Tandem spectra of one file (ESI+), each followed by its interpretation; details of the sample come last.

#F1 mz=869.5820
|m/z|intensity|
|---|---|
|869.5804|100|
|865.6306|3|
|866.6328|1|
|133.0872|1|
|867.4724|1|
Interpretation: Tentative composition C42H86NaO16+. Another ion of the same compound would help confirm this. Elutes at 6.3 min.

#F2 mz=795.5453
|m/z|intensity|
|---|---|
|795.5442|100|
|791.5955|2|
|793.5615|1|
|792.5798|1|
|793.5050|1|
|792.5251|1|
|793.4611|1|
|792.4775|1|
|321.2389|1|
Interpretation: Tentative composition C39H80NaO14+. Another ion of the same compound would help confirm this. Elutes at 6.6 min.

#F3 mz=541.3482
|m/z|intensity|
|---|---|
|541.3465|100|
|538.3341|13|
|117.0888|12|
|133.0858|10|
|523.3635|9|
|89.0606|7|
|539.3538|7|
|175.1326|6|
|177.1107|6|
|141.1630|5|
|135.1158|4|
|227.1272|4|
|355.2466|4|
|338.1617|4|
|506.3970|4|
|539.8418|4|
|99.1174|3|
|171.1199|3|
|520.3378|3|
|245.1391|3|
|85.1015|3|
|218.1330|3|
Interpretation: Fragments with one fitting formula: 141.1630 C10H21+, 133.0858 C6H13O3+, 85.1015 C6H13+. Elutes at 6.5 min.

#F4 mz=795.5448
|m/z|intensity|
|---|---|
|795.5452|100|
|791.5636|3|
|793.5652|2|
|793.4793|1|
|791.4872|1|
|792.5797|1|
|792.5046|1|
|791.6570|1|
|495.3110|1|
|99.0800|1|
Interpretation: Tentative composition C39H80NaO14+. Another ion of the same compound would help confirm this. Elutes at 6.6 min.

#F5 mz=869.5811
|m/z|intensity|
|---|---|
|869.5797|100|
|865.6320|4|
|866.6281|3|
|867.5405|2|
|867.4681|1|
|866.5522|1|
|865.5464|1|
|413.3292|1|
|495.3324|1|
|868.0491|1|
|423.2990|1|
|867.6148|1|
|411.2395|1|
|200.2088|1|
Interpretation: Tentative composition C42H86NaO16+. Another ion of the same compound would help confirm this. Elutes at 6.3 min.

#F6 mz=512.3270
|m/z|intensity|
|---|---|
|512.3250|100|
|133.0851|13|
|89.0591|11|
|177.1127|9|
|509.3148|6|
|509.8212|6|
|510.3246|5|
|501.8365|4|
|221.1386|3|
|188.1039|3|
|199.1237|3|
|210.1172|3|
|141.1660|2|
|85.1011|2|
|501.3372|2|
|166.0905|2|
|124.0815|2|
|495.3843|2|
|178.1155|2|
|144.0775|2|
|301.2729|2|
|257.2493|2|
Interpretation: Fragments with one fitting formula: 89.0591 C4H9O2+, 85.1011 C6H13+. Elutes at 6.3 min.

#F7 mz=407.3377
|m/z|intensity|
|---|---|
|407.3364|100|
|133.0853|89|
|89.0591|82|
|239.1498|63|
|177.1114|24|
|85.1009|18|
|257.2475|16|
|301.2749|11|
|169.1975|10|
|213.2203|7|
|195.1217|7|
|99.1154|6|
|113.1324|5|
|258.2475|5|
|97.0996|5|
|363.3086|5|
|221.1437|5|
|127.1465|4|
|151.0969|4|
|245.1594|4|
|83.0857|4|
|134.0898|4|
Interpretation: Likely Laureth-5, CCCCCCCCCCCCOCCOCCOCCOCCOCCO or a close isomer (C22H46O6, [M+H]+). Confidence 0.71. Elutes at 6.5 min.
Annotated peaks: 407.3364 = C22H47O6+ precursor; 363.3086 = C20H43O5+ loss of C2H4O; 257.2475 = C16H33O2+ loss of C6H14O4; 213.2203 = C14H29O+ loss of C8H18O5; 195.1217 = C8H19O5+; 151.0969 = C6H15O4+; 113.1324 = C8H17+; 85.1009 = C6H13+; 83.0857 = C6H11+
Structure candidates for C22H46O6 [M+H]+, most likely first: 0.71 Laureth-5, CCCCCCCCCCCCOCCOCCOCCOCCOCCO; 0.04 CCCCCCCCC(C)CCOCCOCCOCCOCCOCCO; 0.03 CCCCCCC(C)CCCCOCCOCCOCCOCCOCCO; 0.22 other

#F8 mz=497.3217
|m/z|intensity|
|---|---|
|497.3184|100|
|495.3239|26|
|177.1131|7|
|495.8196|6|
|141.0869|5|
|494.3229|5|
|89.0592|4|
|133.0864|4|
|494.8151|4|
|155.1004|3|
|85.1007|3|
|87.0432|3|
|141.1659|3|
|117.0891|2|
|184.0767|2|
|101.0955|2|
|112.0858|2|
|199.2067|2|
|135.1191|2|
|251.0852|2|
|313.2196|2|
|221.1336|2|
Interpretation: Fragments with one fitting formula: 133.0864 C6H13O3+, 89.0592 C4H9O2+, 87.0432 C4H7O2+, 85.1007 C6H13+. Elutes at 6.5 min.

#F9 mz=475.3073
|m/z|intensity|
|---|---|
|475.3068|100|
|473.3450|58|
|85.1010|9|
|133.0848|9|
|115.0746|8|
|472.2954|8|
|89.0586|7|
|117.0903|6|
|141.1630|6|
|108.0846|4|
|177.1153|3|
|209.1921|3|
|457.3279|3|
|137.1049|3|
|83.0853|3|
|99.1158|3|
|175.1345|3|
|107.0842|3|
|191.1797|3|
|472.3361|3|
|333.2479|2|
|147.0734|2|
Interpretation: Tentative composition C28H43O6+. The call may need more than this one scan. Elutes at 6.6 min.

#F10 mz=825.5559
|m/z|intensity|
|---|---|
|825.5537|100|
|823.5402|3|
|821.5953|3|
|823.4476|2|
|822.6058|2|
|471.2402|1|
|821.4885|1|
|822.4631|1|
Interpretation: Tentative composition C40H82NaO15+. Another ion of the same compound would help confirm this. Elutes at 6.3 min.

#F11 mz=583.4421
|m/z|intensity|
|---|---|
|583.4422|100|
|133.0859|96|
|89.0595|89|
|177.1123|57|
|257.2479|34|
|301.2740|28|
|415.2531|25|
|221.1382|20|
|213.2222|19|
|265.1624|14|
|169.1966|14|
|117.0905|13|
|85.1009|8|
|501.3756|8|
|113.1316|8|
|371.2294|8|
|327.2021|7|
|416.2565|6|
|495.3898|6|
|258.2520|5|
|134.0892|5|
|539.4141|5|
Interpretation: [M+H]+ of C30H62O10; a weak lead is Polidocanol, CCCCCCCCCCCCOCCOCCOCCOCCOCCOCCOCCOCCOCCO or something close to it. Confidence 0.58. Elutes at 6.4 min.
Annotated peaks: 583.4422 = C30H63O10+ precursor; 539.4141 = C28H59O9+ loss of C2H4O; 501.3756 = C28H53O7+ loss of C2H10O3; 495.3898 = C26H55O8+ loss of C4H8O2; 415.2531 = C18H39O10+ loss of C12H24; 327.2021 = C14H31O8+; 301.2740 = C18H37O3+; 257.2479 = C16H33O2+; 221.1382 = C10H21O5+; 177.1123 = C8H17O4+; 133.0859 = C6H13O3+; 117.0905 = C6H13O2+; 113.1316 = C8H17+; 89.0595 = C4H9O2+; 85.1009 = C6H13+
Structure candidates for C30H62O10 [M+H]+, most likely first: 0.58 Polidocanol, CCCCCCCCCCCCOCCOCCOCCOCCOCCOCCOCCOCCOCCO; 0.42 other

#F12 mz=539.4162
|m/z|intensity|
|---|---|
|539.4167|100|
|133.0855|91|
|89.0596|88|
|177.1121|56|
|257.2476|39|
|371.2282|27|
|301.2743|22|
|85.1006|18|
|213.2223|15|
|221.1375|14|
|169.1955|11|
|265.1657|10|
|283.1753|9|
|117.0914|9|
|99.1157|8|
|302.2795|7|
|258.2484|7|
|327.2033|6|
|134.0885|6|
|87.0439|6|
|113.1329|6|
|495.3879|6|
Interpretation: [M+H]+ of C28H58O9; a weak lead is Octaethylene glycol monododecyl ether, CCCCCCCCCCCCOCCOCCOCCOCCOCCOCCOCCOCCO or something close to it. Class: Organooxygen compounds. Confidence 0.51. Elutes at 6.4 min.
Annotated peaks: 539.4167 = C28H59O9+ precursor; 495.3879 = C26H55O8+ loss of C2H4O; 371.2282 = C16H35O9+ loss of C12H24; 301.2743 = C18H37O3+; 283.1753 = C12H27O7+; 257.2476 = C16H33O2+; 221.1375 = C10H21O5+; 177.1121 = C8H17O4+; 169.1955 = C12H25+; 133.0855 = C6H13O3+; 117.0914 = C6H13O2+; 113.1329 = C8H17+; 99.1157 = C7H15+; 89.0596 = C4H9O2+; 87.0439 = C4H7O2+; 85.1006 = C6H13+
Structure candidates for C28H58O9 [M+H]+, most likely first: 0.51 Octaethylene glycol monododecyl ether, CCCCCCCCCCCCOCCOCCOCCOCCOCCOCCOCCOCCO; 0.49 other

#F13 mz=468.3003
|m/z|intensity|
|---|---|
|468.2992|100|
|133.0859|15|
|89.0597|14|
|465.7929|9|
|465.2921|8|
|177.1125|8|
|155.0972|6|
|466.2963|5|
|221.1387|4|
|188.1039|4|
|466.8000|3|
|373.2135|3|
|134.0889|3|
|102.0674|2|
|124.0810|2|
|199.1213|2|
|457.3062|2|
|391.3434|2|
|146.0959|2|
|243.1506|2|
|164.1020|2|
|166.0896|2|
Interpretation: Fragments with one fitting formula: 146.0959 C10H12N+, 133.0859 C6H13O3+, 89.0597 C4H9O2+. Elutes at 6.3 min.

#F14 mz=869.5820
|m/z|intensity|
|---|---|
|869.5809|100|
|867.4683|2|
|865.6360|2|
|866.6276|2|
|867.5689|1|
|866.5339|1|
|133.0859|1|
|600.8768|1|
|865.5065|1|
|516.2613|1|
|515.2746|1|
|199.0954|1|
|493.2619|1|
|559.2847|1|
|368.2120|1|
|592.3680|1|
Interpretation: Tentative composition C42H86NaO16+. Another ion of the same compound would help confirm this. Elutes at 6.3 min.

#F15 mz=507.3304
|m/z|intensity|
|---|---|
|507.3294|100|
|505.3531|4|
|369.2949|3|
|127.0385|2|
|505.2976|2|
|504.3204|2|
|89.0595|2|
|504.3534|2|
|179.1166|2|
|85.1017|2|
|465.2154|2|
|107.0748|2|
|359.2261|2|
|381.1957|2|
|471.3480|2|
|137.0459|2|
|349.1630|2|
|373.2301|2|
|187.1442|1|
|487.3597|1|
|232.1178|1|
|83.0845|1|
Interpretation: Tentative composition C29H47O7+. This scan alone may not settle the call. Elutes at 6.3 min.
